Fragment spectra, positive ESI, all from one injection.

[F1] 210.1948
strong (>30%): 153.137 [C9H17N2+ (C3H7N lost)] 138.127 [C9H16N+ (C3H8N2 lost)] 210.195 [precursor]
medium (5-30%): 98.096 [C6H12N+ (C6H12N2 lost)] 193.168 [C12H21N2+ (NH3 lost)] 150.090 149.119 [C10H15N+•] 164.106 153.109 148.111 113.107 [C6H13N2+ (C6H11N lost)] 192.137 96.080 [C6H10N+ (C6H14N2 lost)]
weak (<5%): 152.106 150.126 168.101
Assignment: Ion C12H24N3+, likely [M+H]+ of C12H23N3; structure open. Retention 21.5 min.

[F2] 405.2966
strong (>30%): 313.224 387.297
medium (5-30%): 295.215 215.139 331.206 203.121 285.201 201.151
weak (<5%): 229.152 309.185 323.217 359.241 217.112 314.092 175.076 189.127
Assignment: Composition C25H41O4+; not identified further. A better scan would help confirm this. Some main peaks are unassigned, so the spectrum may be mixed. Retention 21.6 min.

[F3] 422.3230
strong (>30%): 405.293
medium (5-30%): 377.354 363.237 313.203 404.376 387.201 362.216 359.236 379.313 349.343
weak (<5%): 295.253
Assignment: Best ion formula, uncertain: C25H44NO4+. Retention 21.6 min.

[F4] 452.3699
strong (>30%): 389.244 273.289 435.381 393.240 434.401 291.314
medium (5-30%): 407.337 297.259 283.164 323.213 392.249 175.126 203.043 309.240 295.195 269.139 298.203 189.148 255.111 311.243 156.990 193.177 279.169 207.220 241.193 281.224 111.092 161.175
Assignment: Best ion formula, uncertain: C27H50NO4+. Retention 21.6 min.

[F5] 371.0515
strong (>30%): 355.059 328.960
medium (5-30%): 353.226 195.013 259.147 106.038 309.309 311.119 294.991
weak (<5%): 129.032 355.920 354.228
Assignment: Likely metal adduct ion. A better scan would help confirm this. Retention 21.6 min.

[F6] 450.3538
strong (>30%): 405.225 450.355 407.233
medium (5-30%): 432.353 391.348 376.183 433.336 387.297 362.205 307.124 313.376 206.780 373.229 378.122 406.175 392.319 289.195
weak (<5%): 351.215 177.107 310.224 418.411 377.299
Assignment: Best ion formula, uncertain: C27H48NO4+. A better scan would help confirm this. Some main peaks are unassigned, so the spectrum may be mixed. Retention 21.7 min.

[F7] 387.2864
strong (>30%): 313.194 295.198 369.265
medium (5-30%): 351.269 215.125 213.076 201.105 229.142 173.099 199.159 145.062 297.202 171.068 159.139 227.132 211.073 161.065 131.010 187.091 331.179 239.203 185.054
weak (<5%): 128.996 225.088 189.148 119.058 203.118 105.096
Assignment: Composition C25H39O3+; not identified further. A better scan would help confirm this. Some main peaks are unassigned, so the spectrum may be mixed. Retention 21.7 min.

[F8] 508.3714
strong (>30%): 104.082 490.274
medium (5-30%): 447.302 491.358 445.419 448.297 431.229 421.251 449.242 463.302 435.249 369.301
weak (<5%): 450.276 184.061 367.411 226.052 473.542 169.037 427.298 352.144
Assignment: Best ion formula, uncertain: C26H55NO6P+. Retention 21.7 min.

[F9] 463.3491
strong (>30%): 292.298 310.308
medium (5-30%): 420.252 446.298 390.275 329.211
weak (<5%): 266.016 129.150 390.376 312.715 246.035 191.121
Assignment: Formula candidates: C27H47N2O4+ (51% of fragment height). Retention 21.7 min.

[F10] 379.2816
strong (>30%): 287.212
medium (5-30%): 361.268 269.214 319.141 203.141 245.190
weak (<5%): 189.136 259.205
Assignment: Composition C23H39O4+; not identified further. A better scan would help confirm this. Some main peaks are unassigned, so the spectrum may be mixed. Retention 21.8 min.

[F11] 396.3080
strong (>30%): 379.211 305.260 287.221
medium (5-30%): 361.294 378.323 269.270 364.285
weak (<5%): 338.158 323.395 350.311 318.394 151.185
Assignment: Best ion formula, uncertain: C23H42NO4+. A better scan would help confirm this. Some main peaks are unassigned, so the spectrum may be mixed. Retention 21.8 min.

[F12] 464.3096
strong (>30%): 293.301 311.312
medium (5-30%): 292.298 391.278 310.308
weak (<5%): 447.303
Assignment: Composition C23H47NO6P+; not identified further. Some main peaks are unassigned, so the spectrum may be mixed. Retention 21.8 min.

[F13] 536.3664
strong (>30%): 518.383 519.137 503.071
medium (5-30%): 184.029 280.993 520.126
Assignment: Composition C27H55NO7P+; not identified further. A better scan would help confirm this. Some main peaks are unassigned, so the spectrum may be mixed. Retention 21.9 min.

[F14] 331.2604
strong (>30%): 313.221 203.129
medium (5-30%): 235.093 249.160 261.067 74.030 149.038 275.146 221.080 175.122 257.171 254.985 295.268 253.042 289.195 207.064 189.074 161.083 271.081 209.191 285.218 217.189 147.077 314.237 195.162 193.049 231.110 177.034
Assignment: Best ion formula, uncertain: C22H35O2+. A better scan would help confirm this. Some main peaks are unassigned, so the spectrum may be mixed. Retention 21.9 min.

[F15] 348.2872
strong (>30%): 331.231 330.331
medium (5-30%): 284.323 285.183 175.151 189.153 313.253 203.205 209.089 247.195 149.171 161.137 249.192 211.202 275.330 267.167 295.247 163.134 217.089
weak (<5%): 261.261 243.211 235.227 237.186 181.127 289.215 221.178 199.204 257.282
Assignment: Best ion formula, uncertain: C22H38NO2+. Some main peaks are unassigned, so the spectrum may be mixed. Retention 22.0 min.

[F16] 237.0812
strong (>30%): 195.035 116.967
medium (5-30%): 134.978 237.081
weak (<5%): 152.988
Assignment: Likely calcium adduct ion: CaC8H21O3S+. Retention 22.0 min.

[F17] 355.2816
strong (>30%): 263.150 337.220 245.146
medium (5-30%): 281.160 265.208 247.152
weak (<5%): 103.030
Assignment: Composition C21H39O4+; not identified further. A better scan would help confirm this. Some main peaks are unassigned, so the spectrum may be mixed. Retention 22.1 min.

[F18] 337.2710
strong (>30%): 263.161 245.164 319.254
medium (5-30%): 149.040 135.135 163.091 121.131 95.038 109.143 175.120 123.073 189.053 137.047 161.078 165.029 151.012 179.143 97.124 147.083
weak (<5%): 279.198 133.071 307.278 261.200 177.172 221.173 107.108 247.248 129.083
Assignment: Composition C21H37O3+; not identified further. A better scan would help confirm this. Some main peaks are unassigned, so the spectrum may be mixed. Retention 22.1 min.

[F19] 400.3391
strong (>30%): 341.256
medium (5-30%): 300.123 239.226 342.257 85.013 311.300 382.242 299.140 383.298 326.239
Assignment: Best ion formula, uncertain: C23H46NO4+. A better scan would help confirm this. Retention 22.1 min.

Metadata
Species: Mus musculus
Preparation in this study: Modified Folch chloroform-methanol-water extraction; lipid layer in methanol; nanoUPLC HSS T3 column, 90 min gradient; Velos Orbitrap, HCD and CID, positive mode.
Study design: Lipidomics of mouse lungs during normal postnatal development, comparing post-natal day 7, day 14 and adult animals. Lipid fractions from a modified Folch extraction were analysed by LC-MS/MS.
Strain: C57BL/6J
Method: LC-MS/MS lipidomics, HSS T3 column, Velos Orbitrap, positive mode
Material: lung
Project: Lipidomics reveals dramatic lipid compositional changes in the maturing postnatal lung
